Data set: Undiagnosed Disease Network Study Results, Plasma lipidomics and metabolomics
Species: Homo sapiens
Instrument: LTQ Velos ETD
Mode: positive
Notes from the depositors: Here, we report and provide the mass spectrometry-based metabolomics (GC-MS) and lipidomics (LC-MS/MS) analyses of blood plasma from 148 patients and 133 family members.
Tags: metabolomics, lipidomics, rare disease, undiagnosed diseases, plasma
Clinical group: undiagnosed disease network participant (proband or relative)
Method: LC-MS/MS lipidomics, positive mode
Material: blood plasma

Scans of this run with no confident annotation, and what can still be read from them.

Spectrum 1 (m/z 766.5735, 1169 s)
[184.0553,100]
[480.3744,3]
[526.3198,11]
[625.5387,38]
Ion formula probably C44H81NO7P+. This scan alone may not settle the call. Some main peaks are unassigned, so the spectrum may be mixed.

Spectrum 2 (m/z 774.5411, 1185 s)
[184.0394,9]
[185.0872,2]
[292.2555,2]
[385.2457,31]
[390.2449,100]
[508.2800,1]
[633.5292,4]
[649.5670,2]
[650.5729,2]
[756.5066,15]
Ion formula probably C45H77NO7P+. This scan alone may not settle the call. (p = 0.60).
Peaks:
184.0394: C11H6NO2+
756.5066: C45H73O7P+•

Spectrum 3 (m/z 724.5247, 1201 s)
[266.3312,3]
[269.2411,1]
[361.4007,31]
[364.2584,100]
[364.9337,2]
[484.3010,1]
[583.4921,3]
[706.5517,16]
Ion formula probably C41H75NO7P+.

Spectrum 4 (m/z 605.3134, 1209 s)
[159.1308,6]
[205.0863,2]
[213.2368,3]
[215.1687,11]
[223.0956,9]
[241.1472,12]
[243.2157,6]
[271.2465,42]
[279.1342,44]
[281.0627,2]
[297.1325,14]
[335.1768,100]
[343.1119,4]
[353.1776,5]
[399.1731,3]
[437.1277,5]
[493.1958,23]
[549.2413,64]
Ion formula C33H51O6P2+; adduct and structure open. This scan alone may not settle the call.

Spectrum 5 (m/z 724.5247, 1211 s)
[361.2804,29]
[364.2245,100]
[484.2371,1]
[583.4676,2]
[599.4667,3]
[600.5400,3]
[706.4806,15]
Ion formula probably C41H75NO7P+. Likely class: Glycerophospholipids. (p = 0.77).
Peaks:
364.2245: C17H35NO5P+

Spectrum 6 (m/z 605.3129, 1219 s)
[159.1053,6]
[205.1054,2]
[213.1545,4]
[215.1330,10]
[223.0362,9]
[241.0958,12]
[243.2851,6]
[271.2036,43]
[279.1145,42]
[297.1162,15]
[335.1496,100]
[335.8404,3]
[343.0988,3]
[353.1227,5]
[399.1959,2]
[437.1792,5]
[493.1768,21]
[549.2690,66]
Ion formula C33H51O6P2+; adduct and structure open. This scan alone may not settle the call.

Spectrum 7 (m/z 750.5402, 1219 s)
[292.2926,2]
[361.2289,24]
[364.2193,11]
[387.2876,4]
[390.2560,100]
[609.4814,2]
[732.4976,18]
Ion formula probably C43H77NO7P+. (p = 0.61).
Peaks:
387.2876: C25H39O3+

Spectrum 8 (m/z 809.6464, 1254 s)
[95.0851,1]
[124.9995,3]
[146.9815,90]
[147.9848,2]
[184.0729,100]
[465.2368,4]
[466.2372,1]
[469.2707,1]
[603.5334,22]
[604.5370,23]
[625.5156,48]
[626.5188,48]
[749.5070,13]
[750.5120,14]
Ion formula probably C47H90N2O6P+. This scan alone may not settle the call.
